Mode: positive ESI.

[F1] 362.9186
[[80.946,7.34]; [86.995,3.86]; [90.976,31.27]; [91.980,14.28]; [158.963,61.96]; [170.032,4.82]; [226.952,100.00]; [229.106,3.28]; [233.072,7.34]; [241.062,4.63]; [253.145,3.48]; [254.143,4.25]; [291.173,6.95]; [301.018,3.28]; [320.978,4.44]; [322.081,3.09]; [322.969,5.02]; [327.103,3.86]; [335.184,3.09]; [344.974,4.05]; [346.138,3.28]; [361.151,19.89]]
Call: Likely inorganic or metal-containing ion. Retention 10.3 min.

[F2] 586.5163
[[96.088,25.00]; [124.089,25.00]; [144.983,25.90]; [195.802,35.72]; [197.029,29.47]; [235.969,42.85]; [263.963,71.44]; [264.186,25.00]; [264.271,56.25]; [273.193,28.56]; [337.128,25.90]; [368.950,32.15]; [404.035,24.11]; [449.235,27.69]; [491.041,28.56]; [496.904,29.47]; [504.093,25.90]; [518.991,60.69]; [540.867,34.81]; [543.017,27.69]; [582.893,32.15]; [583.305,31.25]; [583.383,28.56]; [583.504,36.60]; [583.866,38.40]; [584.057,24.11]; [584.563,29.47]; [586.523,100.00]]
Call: Ion formula C36H69NNaO3+; adduct and structure open. This ion alone may not settle the call. Much of the strong signal is not assigned to this ion. Retention 9.9 min.

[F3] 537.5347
[[87.047,8.21]; [90.976,8.21]; [110.923,6.96]; [147.009,6.96]; [175.006,12.44]; [191.015,13.43]; [221.114,7.96]; [233.035,7.46]; [251.894,7.46]; [281.102,6.96]; [282.280,100.00] C18H36NO+; [283.285,22.63]; [284.285,8.46]; [295.120,6.96]; [298.992,8.21]; [299.304,30.83] C18H39N2O+; [311.148,7.46]; [358.040,6.96]; [402.890,7.96]; [413.350,7.21]; [454.947,7.71]; [491.910,7.46]; [519.287,8.21]; [520.552,9.70]; [535.297,9.20]; [535.340,7.46]; [535.387,12.94]; [537.534,47.51] C34H69N2O2+ precursor]
Call: C34H69N2O2+; most likely C34H68N2O2 as [M+H]+. No structure assigned. This scan alone may not settle the call. Retention 10.3 min.
Structure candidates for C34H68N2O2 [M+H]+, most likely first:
N-[2-(hexadecanoylamino)ethyl]hexadecanamide, CCCCCCCCCCCCCCCC(=O)NCCNC(=O)CCCCCCCCCCCCCCC: 0.18
2-hexyl-N-[2-(2-hexyldecanoylamino)ethyl]decanamide, CCCCCCCCC(CCCCCC)C(=O)NCCNC(=O)C(CCCCCC)CCCCCCCC: 0.04
something else: 0.78

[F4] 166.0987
[[107.060,4.63] C6H7N2+; [124.087,100.00] C6H10N3+; [125.082,9.53]; [148.086,10.53] C8H10N3+; [151.017,3.81]; [166.099,97.02] C8H12N3O+ precursor]
Call: C8H12N3O+; most likely C8H11N3O as [M+H]+. No structure assigned. Retention 10.1 min.
Structure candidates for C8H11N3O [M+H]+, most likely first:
N-(2,4-diaminophenyl)acetamide, CC(=O)Nc1ccc(N)cc1N: 0.06
CC(=O)Nc1ccc(C)c(N)n1 (in silico): 0.05
CC(=O)Nc1nc(N)ccc1C (in silico): 0.04
CC(=O)Nc1cc(C)cc(N)n1 (in silico): 0.04
something else: 0.81

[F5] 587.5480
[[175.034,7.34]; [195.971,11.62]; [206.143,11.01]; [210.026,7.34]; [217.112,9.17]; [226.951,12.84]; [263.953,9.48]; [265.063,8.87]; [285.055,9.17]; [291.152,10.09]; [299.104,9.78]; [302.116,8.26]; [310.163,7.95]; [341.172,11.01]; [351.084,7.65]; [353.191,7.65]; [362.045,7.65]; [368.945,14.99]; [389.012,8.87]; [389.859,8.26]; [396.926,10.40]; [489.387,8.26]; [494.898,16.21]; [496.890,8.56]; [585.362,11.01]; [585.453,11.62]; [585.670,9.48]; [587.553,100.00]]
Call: Tentative composition C36H72N2NaO2+. This ion alone may not settle the call. Retention 10.5 min.

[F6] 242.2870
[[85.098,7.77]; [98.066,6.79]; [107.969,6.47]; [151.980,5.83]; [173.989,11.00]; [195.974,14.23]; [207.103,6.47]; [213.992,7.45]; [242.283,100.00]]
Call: Tentative composition C16H36N+. This scan alone may not settle the call. Retention 10.0 min.

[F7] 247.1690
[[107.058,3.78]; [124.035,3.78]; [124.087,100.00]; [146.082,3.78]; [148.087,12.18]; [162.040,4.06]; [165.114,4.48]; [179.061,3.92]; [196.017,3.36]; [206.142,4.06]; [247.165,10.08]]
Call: Tentative composition C16H23O2+. Retention 10.3 min.

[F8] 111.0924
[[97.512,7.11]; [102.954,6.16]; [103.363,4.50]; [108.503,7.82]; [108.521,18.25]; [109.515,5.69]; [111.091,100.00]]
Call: Tentative composition C6H11N2+. This scan alone may not settle the call. Retention 10.0 min.

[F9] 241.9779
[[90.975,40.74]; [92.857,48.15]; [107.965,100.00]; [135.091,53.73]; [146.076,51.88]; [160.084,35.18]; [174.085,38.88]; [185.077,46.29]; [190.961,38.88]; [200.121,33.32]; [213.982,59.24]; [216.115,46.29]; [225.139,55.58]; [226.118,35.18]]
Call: Tentative composition C10H6Cl2NO2+. This scan alone may not settle the call. Retention 9.9 min.

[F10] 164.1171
[[83.061,12.07] C4H7N2+; [122.075,8.91]; [123.056,6.32]; [124.086,100.00] C6H10N3+; [125.073,8.04]; [136.085,12.65]; [147.044,8.62]; [148.089,6.90]; [164.118,27.59] C9H14N3+ precursor]
Call: Tentative composition C9H14N3+. This scan alone may not settle the call. Retention 9.9 min.

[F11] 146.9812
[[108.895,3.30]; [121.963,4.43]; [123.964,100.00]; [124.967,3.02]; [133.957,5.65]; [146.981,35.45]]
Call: Likely inorganic or metal-containing ion. Retention 10.1 min.

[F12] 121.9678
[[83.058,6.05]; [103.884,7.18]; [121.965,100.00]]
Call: Likely inorganic or metal-containing ion. This scan alone may not settle the call. Retention 10.3 min.

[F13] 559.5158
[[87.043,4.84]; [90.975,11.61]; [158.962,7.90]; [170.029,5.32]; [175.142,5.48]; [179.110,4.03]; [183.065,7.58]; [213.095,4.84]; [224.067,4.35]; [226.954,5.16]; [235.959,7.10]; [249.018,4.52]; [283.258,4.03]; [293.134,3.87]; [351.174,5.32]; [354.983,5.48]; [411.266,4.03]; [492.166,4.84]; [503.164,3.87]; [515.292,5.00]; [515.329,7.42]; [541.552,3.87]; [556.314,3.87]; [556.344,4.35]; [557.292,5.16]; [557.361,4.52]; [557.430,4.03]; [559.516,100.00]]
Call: Tentative composition C34H68N2NaO2+. This ion alone may not settle the call. Retention 10.3 min.

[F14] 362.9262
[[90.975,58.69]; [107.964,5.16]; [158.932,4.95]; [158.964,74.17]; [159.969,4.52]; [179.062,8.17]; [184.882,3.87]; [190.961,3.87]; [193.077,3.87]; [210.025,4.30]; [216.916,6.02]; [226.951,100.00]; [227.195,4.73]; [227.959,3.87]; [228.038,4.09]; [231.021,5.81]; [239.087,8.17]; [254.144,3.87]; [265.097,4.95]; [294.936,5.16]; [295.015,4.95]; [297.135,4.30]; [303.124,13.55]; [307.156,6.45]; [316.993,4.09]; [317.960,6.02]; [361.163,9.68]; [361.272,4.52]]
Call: Likely inorganic or metal-containing ion. Retention 10.2 min.

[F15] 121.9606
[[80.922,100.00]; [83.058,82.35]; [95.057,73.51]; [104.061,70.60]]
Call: Likely inorganic or metal-containing ion. This scan alone may not settle the call. Retention 9.9 min.

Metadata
Source: Homo sapiens
Mass spectrometer: impact
Preparation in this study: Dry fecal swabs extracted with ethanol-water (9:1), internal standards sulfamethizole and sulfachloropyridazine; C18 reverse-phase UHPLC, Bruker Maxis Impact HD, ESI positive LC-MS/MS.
Time: day 24
Method: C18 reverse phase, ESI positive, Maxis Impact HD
Material: feces
Extract: ethanol-water (9:1)
Clinical group: healthy
Dataset: Malawi Legume Study
Repository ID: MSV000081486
